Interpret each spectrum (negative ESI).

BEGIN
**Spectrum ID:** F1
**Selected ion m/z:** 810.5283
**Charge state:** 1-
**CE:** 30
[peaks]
725.5031, 354
724.5006, 111
438.2701, 75
421.2626, 90
420.2602, 171
419.2573, 129 (C21H40O6P-)
304.2371, 153
303.2336, 119 (C20H31O2-)
285.2704, 326
284.2675, 999
283.2642, 981 (C18H35O2-)
153.9990, 110
152.9957, 832 (C3H6O5P-)
78.9590, 437 (O3P-)
END
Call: Composition C44H77NO10P-; not identified further. Class: Glycerophospholipids. (p = 1.00). Retention 17.1 min.

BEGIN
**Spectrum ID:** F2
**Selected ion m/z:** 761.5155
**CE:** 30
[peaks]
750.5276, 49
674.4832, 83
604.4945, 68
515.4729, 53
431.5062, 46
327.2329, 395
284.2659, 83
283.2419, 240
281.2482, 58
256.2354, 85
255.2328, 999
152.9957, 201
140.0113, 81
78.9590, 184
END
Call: Likely the lipid PS 34:1 (C40H76NO10P, [M-H]-). What was isolated is the M+1 isotope of that ion. (p = 0.90). Retention 17.1 min.

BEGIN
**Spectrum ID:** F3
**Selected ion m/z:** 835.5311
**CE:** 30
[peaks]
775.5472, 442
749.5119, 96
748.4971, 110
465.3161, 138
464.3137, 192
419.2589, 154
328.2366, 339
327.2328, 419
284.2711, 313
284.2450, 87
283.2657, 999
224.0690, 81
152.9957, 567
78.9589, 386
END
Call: Composition C46H77NO10P-; not identified further. What was isolated is the M+1 isotope of that ion. The spectrum may be mixed. Retention 17.1 min.

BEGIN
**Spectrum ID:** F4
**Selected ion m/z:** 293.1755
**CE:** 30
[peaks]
293.1754, 188 (C17H25O4- precursor)
249.1844, 131
236.1052, 956 (C13H16O4-•)
233.0084, 37
221.1546, 999 (C14H21O2-)
220.1460, 413 (C14H20O2-•)
193.1592, 346 (C13H21O-)
192.1153, 160 (C12H16O2-•)
166.0272, 35
136.0889, 45
END
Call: Likely CC(C)(C)C1=CC(O)(CCC(=O)O)C=C(C(C)(C)C)C1=O or a close isomer (C17H26O4, [M-H]-). Class: Prenol lipids. (p = 0.82). Retention 17.2 min.
Structure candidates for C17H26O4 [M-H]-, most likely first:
CC(C)(C)C1=CC(O)(CCC(=O)O)C=C(C(C)(C)C)C1=O 0.44
not listed 0.56

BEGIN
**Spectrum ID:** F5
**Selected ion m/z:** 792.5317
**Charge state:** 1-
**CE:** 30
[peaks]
742.5395, 225
279.2643, 20
279.2328, 999 (C18H31O2-)
255.2327, 437 (C16H31O2-)
168.0434, 49
END
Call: Tentatively the lipid PC 34:2 (C42H80NO8P, [M+Cl]-). (p = 0.52). Retention 17.2 min.

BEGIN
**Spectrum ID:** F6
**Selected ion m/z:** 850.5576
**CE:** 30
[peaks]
764.5275, 132
762.8807, 125
629.4557, 125 (C35H66O7P-)
340.7809, 118
327.2337, 722 (C22H31O2-)
327.1983, 124 (C24H25N-•)
255.2329, 999 (C16H31O2-)
246.7355, 113
176.9323, 105
171.1781, 114
151.9065, 153
99.0565, 104
89.9538, 97
78.9588, 217 (O3P-)
END
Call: Likely the lipid PC 38:6 (C46H80NO8P, [M+HCOO]-). This scan alone may not settle the call. (p = 0.87). Retention 17.2 min.

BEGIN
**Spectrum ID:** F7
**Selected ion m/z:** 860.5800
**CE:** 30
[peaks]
800.5620, 275 (C47H79NO7P-)
581.3063, 66
490.3302, 208 (C25H49NO6P-)
472.3182, 71 (C25H47NO5P-)
419.2575, 40
327.2318, 438 (C22H31O2-)
297.0366, 40
283.2659, 968
279.2326, 999 (C18H31O2-)
241.0116, 539 (C6H10O8P-)
223.0014, 123 (C6H8O7P-)
152.9958, 233 (C3H6O5P-)
96.9694, 43 (H2O4P-)
78.9590, 318 (O3P-)
END
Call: Best ion formula, uncertain: C49H83NO9P-. This ion alone may not settle the call. (p = 0.81). Retention 17.2 min.

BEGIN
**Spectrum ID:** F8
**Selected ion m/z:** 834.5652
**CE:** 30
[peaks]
774.5432, 184 (C45H77NO7P-)
747.4968, 148 (C43H72O8P-)
464.3148, 134 (C23H47NO6P-)
463.2240, 31
437.2664, 76 (C21H42O7P-)
419.2561, 166 (C21H40O6P-)
327.2327, 361 (C22H31O2-)
284.2676, 39
283.2656, 999
229.1958, 32
224.0695, 37
152.9957, 480 (C3H6O5P-)
96.9696, 35
78.9589, 200 (O3P-)
END
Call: Composition C47H81NO9P-; not identified further. Class: Glycerophospholipids. (p = 0.95). Retention 17.2 min.

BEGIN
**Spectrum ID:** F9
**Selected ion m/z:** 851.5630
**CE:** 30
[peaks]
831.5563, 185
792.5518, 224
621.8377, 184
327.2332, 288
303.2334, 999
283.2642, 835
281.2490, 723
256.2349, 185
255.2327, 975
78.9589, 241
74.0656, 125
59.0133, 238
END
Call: Likely the lipid PC 38:6 (C46H80NO8P, [M+HCOO]-). What was isolated is the M+1 isotope of that ion. (p = 0.87). Retention 17.2 min.

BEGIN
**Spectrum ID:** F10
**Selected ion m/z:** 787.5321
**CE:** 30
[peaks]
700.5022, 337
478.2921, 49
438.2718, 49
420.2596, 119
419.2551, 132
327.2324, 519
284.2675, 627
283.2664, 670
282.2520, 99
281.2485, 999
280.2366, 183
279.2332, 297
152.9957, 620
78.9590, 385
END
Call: Likely the lipid PS 36:2 (C42H78NO10P, [M-H]-). What was isolated is the M+1 isotope of that ion. (p = 0.89). Retention 17.3 min.

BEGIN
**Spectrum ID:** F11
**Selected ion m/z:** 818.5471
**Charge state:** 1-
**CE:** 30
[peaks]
818.5496, 28 (C44H82ClNO8P- precursor)
768.5546, 287
731.5000, 87
708.4139, 25
511.0293, 24
421.2720, 118
403.2617, 458
281.2484, 999 (C18H33O2-)
279.2328, 897 (C18H31O2-)
267.2694, 322 (C18H35O-)
168.0430, 30
78.9589, 255
61.9879, 30
END
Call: Best ion formula, uncertain: C44H82ClNO8P-. (p = 0.66). Retention 17.3 min.

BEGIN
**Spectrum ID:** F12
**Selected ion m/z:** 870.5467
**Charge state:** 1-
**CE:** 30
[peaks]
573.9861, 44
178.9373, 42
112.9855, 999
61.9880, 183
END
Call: Best ion formula, uncertain: C46H81NO12P-. This ion alone may not settle the call. Some main peaks are unassigned, so the spectrum may be mixed. Retention 17.3 min.

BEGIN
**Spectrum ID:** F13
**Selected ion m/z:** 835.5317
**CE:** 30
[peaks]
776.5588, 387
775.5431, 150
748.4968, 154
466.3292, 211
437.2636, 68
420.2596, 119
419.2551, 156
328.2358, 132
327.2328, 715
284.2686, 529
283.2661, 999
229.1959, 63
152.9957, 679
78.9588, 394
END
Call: Composition C46H77NO10P-; not identified further. What was isolated is the M+1 isotope of that ion. Retention 17.4 min.

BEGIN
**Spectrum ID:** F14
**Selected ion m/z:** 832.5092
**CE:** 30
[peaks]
764.5175, 345
362.6824, 65
329.2460, 84 (C20H34NaO2-)
303.2329, 999 (C20H31O2-)
299.2959, 55 (C19H39O2-)
282.2516, 224
281.2481, 861 (C18H33O2-)
280.2360, 122
279.2336, 82 (C18H31O2-)
140.0114, 77
95.0583, 55
70.0673, 44
END
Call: Likely the lipid PE 38:5 (C43H76NO8P, [M-H+HCOONa]-). This ion alone may not settle the call. (p = 0.85). Retention 17.4 min.

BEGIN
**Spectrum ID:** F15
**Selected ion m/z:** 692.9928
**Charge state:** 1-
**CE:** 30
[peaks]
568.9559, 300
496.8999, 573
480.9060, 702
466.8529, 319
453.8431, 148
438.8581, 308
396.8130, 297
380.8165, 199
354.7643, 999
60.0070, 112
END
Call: Reads as inorganic or metal-containing ion. (p = 0.80). Retention 17.4 min.

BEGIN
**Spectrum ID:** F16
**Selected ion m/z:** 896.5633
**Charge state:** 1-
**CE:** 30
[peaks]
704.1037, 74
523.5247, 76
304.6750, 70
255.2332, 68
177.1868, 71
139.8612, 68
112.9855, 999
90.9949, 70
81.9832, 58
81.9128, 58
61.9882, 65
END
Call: Best ion formula, uncertain: C48H83NO12P-. This ion alone may not settle the call. Some main peaks are unassigned, so the spectrum may be mixed. Retention 17.4 min.

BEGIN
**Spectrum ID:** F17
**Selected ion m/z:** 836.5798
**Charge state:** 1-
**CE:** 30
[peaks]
776.5589, 734 (C45H79NO7P-)
466.3293, 423 (C23H49NO6P-)
448.3176, 133
419.2566, 92 (C21H40O6P-)
377.2436, 33
328.2355, 31
327.2328, 999 (C22H31O2-)
327.1951, 40
283.2651, 317
283.2370, 358
168.0433, 36
152.9957, 223 (C3H6O5P-)
78.9590, 233 (O3P-)
59.0134, 49 (C2H3O2-)
END
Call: Tentatively the lipid PC O-38:6 (C46H82NO7P, [M+HCOO]-). (p = 0.68). Retention 17.4 min.

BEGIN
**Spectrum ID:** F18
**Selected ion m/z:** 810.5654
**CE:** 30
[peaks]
750.5439, 220 (C43H77NO7P-)
723.4962, 175 (C41H72O8P-)
464.3128, 95 (C23H47NO6P-)
437.2669, 87 (C21H42O7P-)
419.2561, 200 (C21H40O6P-)
303.2327, 803 (C20H31O2-)
283.2640, 999 (C18H35O2-)
259.2418, 56
239.2380, 28
168.0430, 30
152.9957, 427 (C3H6O5P-)
96.9695, 34
78.9589, 234 (O3P-)
59.0133, 29
END
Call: Likely formula C44H80NO7P ([M+HCOO]-, ion C45H81NO9P-). Class: Glycerophospholipids. This scan alone may not settle the call. (p = 0.88) The spectrum may be mixed. Retention 17.4 min.

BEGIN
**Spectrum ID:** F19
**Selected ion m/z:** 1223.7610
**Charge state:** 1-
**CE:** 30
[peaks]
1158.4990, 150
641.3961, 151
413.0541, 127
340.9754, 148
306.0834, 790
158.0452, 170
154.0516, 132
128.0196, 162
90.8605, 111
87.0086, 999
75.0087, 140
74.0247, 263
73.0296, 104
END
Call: No formula scored well. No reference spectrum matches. Retention 17.5 min.

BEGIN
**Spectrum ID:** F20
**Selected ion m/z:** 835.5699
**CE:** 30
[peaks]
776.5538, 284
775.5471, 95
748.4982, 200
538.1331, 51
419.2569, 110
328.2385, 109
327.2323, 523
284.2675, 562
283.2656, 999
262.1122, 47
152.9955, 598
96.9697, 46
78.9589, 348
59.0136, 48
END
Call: Composition C47H81NO9P-; not identified further. What was isolated is the M+1 isotope of that ion. The spectrum may be mixed. Retention 17.5 min.

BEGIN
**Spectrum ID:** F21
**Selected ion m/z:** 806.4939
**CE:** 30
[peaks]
778.7580, 96
738.5054, 452
498.9367, 93
455.9290, 95
452.2780, 95
408.9554, 83
303.2322, 999 (C20H31O2-)
281.2403, 76
280.2359, 158
279.2341, 75
255.2321, 685 (C16H31O2-)
136.1045, 73
84.1101, 73
END
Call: Likely the lipid PE 36:4 (C41H74NO8P, [M-H+HCOONa]-). This ion alone may not settle the call. (p = 0.75). Retention 17.5 min.

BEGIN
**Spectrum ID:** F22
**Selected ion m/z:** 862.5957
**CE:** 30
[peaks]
802.5742, 999 (C47H81NO7P-)
492.3444, 457 (C25H51NO6P-)
474.3356, 95 (C25H49NO5P-)
327.2319, 999 (C22H31O2-)
284.2672, 438
283.2687, 664
283.2413, 311
280.2367, 468
279.2323, 810 (C18H31O2-)
241.0118, 473 (C6H10O8P-)
152.9959, 303 (C3H6O5P-)
96.9694, 116 (H2O4P-)
96.9595, 109
78.9588, 627 (O3P-)
END
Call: Likely the lipid PC O-40:7 (C48H84NO7P, [M+HCOO]-). (p = 0.86). Retention 17.5 min.

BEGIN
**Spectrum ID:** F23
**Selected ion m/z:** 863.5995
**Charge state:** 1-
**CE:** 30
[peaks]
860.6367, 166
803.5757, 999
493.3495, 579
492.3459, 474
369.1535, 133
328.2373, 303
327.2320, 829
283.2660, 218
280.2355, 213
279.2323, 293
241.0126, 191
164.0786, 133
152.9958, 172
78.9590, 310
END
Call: Composition C49H85NO9P-; not identified further. What was isolated is the M+1 isotope of that ion. Retention 17.5 min.

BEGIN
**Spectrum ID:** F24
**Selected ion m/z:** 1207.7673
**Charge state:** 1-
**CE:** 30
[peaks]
923.7067, 140 (C53H97NO11-•)
885.9149, 148
729.6808, 133 (C51H87NO-•)
727.8082, 116 (C52H103-)
521.0412, 117
484.1441, 126 (C21H26NO12-)
290.0883, 874 (C11H16NO8-)
275.9507, 109
263.8642, 109
206.7818, 108
168.0682, 141
142.0505, 106 (C6H8NO3-)
87.0087, 999 (C3H3O3-)
59.0134, 132 (C2H3O2-)
END
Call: [M-H]- of C61H112N2O21; a weak lead is GM3 d18:1/20:0, CCCCCCCCCCCCCC=CC(O)C(COC1OC(CO)C(OC2OC(CO)C(O)C(OC3(C(=O)O)CC(O)C(NC(C)=O)C(C(O)C(O)CO)O3)C2O)C(O)C1O)NC(=O)CCCCCCCCCCCCCCCCCCC or something close to it. Class: Sphingolipids. (p = 0.50). Retention 17.5 min.
Structure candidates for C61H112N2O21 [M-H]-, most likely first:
GM3 d18:1/20:0, CCCCCCCCCCCCCC=CC(O)C(COC1OC(CO)C(OC2OC(CO)C(O)C(OC3(C(=O)O)CC(O)C(NC(C)=O)C(C(O)C(O)CO)O3)C2O)C(O)C1O)NC(=O)CCCCCCCCCCCCCCCCCCC 0.18
GM3 d20:0/18:1, CCCCCCC=CCCCCCCCCCC(=O)NC(COC1OC(CO)C(OC2OC(CO)C(O)C(OC3(C(=O)O)CC(O)C(NC(C)=O)C(C(O)C(O)CO)O3)C2O)C(O)C1O)C(O)CCCCCCCCCCCCCCCCC 0.15
GM3 d20:1/18:0, CCCCCCCCCCCCCCCC=CC(O)C(COC1OC(CO)C(OC2OC(CO)C(O)C(OC3(C(=O)O)CC(O)C(NC(C)=O)C(C(O)C(O)CO)O3)C2O)C(O)C1O)NC(=O)CCCCCCCCCCCCCCCCC 0.14
GM3 d18:0/20:1, CCCCCCCCC=CCCCCCCCCCC(=O)NC(COC1OC(CO)C(OC2OC(CO)C(O)C(OC3(C(=O)O)CC(O)C(NC(C)=O)C(C(O)C(O)CO)O3)C2O)C(O)C1O)C(O)CCCCCCCCCCCCCCC 0.08
not listed 0.45

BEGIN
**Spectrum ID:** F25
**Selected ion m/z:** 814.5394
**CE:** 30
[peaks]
706.6317, 313
507.3345, 259 (C32H45NO4-•)
456.9993, 357
418.8457, 264
327.2319, 592 (C22H31O2-)
310.3152, 270
307.2653, 999
203.7898, 226
182.9232, 236
147.1044, 228 (C10H13N-•)
78.9586, 231 (O3P-)
71.9191, 244
61.9879, 504
END
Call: Best ion formula, uncertain: C47H77NO8P-. (p = 0.52). Retention 17.5 min.

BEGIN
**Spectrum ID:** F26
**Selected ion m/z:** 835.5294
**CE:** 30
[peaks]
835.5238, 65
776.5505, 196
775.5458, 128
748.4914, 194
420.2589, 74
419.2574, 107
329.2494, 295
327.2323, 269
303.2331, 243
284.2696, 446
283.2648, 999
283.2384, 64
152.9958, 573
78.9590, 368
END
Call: Composition C46H77NO10P-; not identified further. Class: Glycerophospholipids. What was isolated is the M+1 isotope of that ion. (p = 0.93). Retention 17.6 min.

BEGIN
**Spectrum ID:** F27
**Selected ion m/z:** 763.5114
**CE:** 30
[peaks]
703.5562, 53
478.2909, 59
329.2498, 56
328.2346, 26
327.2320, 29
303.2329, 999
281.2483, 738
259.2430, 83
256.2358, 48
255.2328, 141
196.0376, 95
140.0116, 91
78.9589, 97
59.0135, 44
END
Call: Likely the lipid PE 38:6 (C43H74NO8P, [M-H]-). What was isolated is the M+1 isotope of that ion. (p = 0.87). Retention 17.6 min.

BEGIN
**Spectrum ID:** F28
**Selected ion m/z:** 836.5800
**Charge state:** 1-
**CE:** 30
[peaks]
776.5594, 535 (C45H79NO7P-)
749.5040, 51
490.3304, 83 (C25H49NO6P-)
464.3149, 114 (C23H47NO6P-)
446.3009, 49
329.2484, 999 (C22H33O2-)
327.2330, 106 (C22H31O2-)
303.2330, 454 (C20H31O2-)
285.2574, 105
283.2659, 221
224.0696, 54 (C7H15NO5P-)
168.0425, 64 (C4H11NO4P-)
152.9958, 101 (C3H6O5P-)
78.9590, 147 (O3P-)
END
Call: Tentatively the lipid PC O-38:6 (C46H82NO7P, [M+HCOO]-). (p = 0.53). Retention 17.6 min.

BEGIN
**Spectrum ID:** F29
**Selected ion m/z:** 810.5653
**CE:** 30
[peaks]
750.5452, 325 (C43H77NO7P-)
747.5153, 53
723.4962, 203 (C41H72O8P-)
464.3114, 202
419.2587, 209 (C28H35O3-)
328.2365, 49
303.2327, 999 (C20H31O2-)
283.2651, 920
280.2360, 141
279.2324, 124 (C18H31O2-)
259.2415, 46
152.9956, 455 (C3H6O5P-)
78.9589, 317 (O3P-)
61.9879, 45
END
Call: Composition C45H81NO9P-; not identified further. Class: Glycerophospholipids. This scan alone may not settle the call. (p = 0.97). Retention 17.8 min.

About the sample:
MS platform: Thermo Q Exactive Orbitrap
Preparation in this study: Heart tissue (15 mg) extracted with 90% isopropanol, dried, reconstituted in acetonitrile/isopropanol/water with Splash Lipidomix standards. C18 reversed-phase UHPLC, Q Exactive Orbitrap, data-dependent MS/MS, positive and negative mode in separate runs.
Run type: pooled QC
Method: negative mode
Sample: treatment: Control Diet; genotype: CHCHD10 S55L Het; sample source: Heart
Dataset: Effect of high fat diet on heart lipidome in CHCHD10 mutant mice
